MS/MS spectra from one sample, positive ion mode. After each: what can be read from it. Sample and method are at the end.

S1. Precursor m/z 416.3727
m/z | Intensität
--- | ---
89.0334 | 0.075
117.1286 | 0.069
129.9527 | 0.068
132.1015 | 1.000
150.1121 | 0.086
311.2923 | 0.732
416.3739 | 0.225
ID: Tentatively CCCCCCCCCCCCCCCCCC(=O)OCCN(CCO)CCO or a related isomer (C24H49NO4, [M+H]+). Class: Fatty Acyls. It comes off at 4444 s.
Candidates for C24H49NO4 [M+H]+, with the chance of each: CCCCCCCCCCCCCCCCCC(=O)OCCN(CCO)CCO (62%); other (38%)
Peak assignments: 132.1015: C6H14NO2+; 150.1121: C6H16NO3+; 311.2923: C20H39O2+; 416.3739: precursor

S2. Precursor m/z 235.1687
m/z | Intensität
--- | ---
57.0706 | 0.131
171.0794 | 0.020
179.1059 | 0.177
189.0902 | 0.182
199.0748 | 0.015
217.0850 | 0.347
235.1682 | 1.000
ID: Tentative composition C15H23O2+. It comes off at 4442 s.

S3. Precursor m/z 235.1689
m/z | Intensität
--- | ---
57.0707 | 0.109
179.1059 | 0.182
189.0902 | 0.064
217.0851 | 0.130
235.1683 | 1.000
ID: Tentatively 3,5-Ditert-butyl-4-hydroxybenzaldehyde, CC(C)(C)c1cc(C=O)cc(C(C)(C)C)c1O or a related isomer (C15H22O2, [M+H]+). It comes off at 4446 s.
Candidates for C15H22O2 [M+H]+, with the chance of each: 3,5-Ditert-butyl-4-hydroxybenzaldehyde, CC(C)(C)c1cc(C=O)cc(C(C)(C)C)c1O (36%); 3,5-Di-tert-butylsalicylaldehyde, CC(C)(C)c1cc(C=O)c(O)c(C(C)(C)C)c1 (12%); other (52%)
Peak assignments: 57.0707: C4H9+; 179.1059: C11H15O2+; 235.1683: precursor

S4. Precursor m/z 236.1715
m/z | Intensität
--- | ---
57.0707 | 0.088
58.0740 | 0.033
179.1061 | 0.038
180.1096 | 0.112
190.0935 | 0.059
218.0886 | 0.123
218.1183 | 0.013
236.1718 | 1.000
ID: Tentative composition C15H23O2+. What was isolated is the M+1 isotope of that ion. It comes off at 4449 s.

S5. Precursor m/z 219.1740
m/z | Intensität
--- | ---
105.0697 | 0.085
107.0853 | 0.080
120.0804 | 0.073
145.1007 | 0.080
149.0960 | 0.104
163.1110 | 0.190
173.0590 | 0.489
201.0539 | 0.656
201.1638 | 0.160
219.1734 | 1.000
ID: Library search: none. No formula scored well. Precursor loses H2O to 201.1638, C4H8 to 163.1110. Small ions: 145.1007 C11H13+, 107.0853 C8H11+, 105.0697 C8H9+. It comes off at 4439 s.

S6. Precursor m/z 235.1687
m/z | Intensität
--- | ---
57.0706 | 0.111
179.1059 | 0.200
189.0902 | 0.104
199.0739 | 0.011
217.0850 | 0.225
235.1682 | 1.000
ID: Tentative composition C15H23O2+. It comes off at 4444 s.

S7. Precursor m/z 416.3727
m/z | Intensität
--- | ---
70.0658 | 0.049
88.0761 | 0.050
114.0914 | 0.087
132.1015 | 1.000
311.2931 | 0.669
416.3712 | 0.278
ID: Tentatively CCCCCCCCCCCCCCCCCC(=O)OCCN(CCO)CCO or a related isomer (C24H49NO4, [M+H]+). Class: Fatty Acyls. It comes off at 4441 s.
Candidates for C24H49NO4 [M+H]+, with the chance of each: CCCCCCCCCCCCCCCCCC(=O)OCCN(CCO)CCO (64%); other (36%)
Peak assignments: 70.0658: C4H8N+; 88.0761: C4H10NO+; 114.0914: C6H12NO+; 132.1015: C6H14NO2+; 311.2931: C20H39O2+; 416.3712: precursor

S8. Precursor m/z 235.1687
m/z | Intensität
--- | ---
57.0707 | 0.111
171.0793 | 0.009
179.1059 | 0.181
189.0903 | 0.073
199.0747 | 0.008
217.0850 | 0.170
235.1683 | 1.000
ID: Tentatively 3,5-Ditert-butyl-4-hydroxybenzaldehyde, CC(C)(C)c1cc(C=O)cc(C(C)(C)C)c1O or a related isomer (C15H22O2, [M+H]+). It comes off at 4445 s.
Candidates for C15H22O2 [M+H]+, with the chance of each: 3,5-Ditert-butyl-4-hydroxybenzaldehyde, CC(C)(C)c1cc(C=O)cc(C(C)(C)C)c1O (36%); 3,5-Di-tert-butylsalicylaldehyde, CC(C)(C)c1cc(C=O)c(O)c(C(C)(C)C)c1 (12%); other (52%)
Peak assignments: 57.0707: C4H9+; 179.1059: C11H15O2+; 235.1683: precursor

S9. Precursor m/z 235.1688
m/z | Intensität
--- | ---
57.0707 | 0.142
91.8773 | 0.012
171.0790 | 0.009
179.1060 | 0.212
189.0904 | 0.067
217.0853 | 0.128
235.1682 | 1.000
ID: Tentatively 3,5-Ditert-butyl-4-hydroxybenzaldehyde, CC(C)(C)c1cc(C=O)cc(C(C)(C)C)c1O or a related isomer (C15H22O2, [M+H]+). It comes off at 4447 s.
Candidates for C15H22O2 [M+H]+, with the chance of each: 3,5-Ditert-butyl-4-hydroxybenzaldehyde, CC(C)(C)c1cc(C=O)cc(C(C)(C)C)c1O (35%); 3,5-Di-tert-butylsalicylaldehyde, CC(C)(C)c1cc(C=O)c(O)c(C(C)(C)C)c1 (12%); other (53%)
Peak assignments: 57.0707: C4H9+; 179.1060: C11H15O2+; 235.1682: precursor

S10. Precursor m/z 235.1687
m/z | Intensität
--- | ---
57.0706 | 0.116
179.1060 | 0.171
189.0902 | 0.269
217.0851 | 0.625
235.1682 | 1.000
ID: Tentative composition C15H23O2+. It comes off at 4441 s.

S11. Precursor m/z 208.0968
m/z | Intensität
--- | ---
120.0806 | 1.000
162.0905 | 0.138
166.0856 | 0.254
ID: Tentatively N-acetylphenylalanine, CC(=O)NC(Cc1ccccc1)C(=O)O (C11H13NO3, [M+H]+). Class: Carboxylic acids and derivatives. It comes off at 4448 s.
Candidates for C11H13NO3 [M+H]+, with the chance of each: N-acetylphenylalanine, CC(=O)NC(Cc1ccccc1)C(=O)O (61%); other (39%)
Peak assignments: 120.0806: C8H10N+; 162.0905: C10H12NO+; 166.0856: C9H12NO2+

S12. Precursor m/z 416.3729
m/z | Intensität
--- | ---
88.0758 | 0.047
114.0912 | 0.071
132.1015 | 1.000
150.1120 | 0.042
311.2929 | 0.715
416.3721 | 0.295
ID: Tentatively CCCCCCCCCCCCCCCCCC(=O)OCCN(CCO)CCO or a related isomer (C24H49NO4, [M+H]+). Class: Fatty Acyls. It comes off at 4440 s.
Candidates for C24H49NO4 [M+H]+, with the chance of each: CCCCCCCCCCCCCCCCCC(=O)OCCN(CCO)CCO (64%); other (36%)
Peak assignments: 88.0758: C4H10NO+; 114.0912: C6H12NO+; 132.1015: C6H14NO2+; 150.1120: C6H16NO3+; 311.2929: C20H39O2+; 416.3721: precursor

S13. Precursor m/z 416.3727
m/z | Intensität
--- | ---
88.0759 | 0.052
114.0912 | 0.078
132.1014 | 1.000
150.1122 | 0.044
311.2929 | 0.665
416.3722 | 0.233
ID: Tentatively CCCCCCCCCCCCCCCCCC(=O)OCCN(CCO)CCO or a related isomer (C24H49NO4, [M+H]+). Class: Fatty Acyls. It comes off at 4442 s.
Candidates for C24H49NO4 [M+H]+, with the chance of each: CCCCCCCCCCCCCCCCCC(=O)OCCN(CCO)CCO (64%); other (36%)
Peak assignments: 88.0759: C4H10NO+; 114.0912: C6H12NO+; 132.1014: C6H14NO2+; 150.1122: C6H16NO3+; 311.2929: C20H39O2+; 416.3722: precursor

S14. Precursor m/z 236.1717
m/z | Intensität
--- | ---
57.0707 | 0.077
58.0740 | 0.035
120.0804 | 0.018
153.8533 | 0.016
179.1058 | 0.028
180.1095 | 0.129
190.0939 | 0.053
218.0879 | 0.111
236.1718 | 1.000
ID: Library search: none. No formula scored well. Precursor loses C4H8 to 180.1095. It comes off at 4448 s.

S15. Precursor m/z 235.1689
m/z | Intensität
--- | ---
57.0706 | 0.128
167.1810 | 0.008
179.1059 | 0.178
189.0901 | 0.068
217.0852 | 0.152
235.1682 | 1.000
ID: Tentatively 3,5-Ditert-butyl-4-hydroxybenzaldehyde, CC(C)(C)c1cc(C=O)cc(C(C)(C)C)c1O or a related isomer (C15H22O2, [M+H]+). It comes off at 4449 s.
Candidates for C15H22O2 [M+H]+, with the chance of each: 3,5-Ditert-butyl-4-hydroxybenzaldehyde, CC(C)(C)c1cc(C=O)cc(C(C)(C)C)c1O (35%); 3,5-Di-tert-butylsalicylaldehyde, CC(C)(C)c1cc(C=O)c(O)c(C(C)(C)C)c1 (12%); other (53%)
Peak assignments: 57.0706: C4H9+; 179.1059: C11H15O2+; 235.1682: precursor

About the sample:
Sample origin: Streptomyces coelicolor
MS platform: Diones UltiMate 3000
Preparation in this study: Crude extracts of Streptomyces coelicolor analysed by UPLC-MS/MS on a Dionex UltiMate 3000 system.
Dataset: Streptomyces data August 2019
Accession: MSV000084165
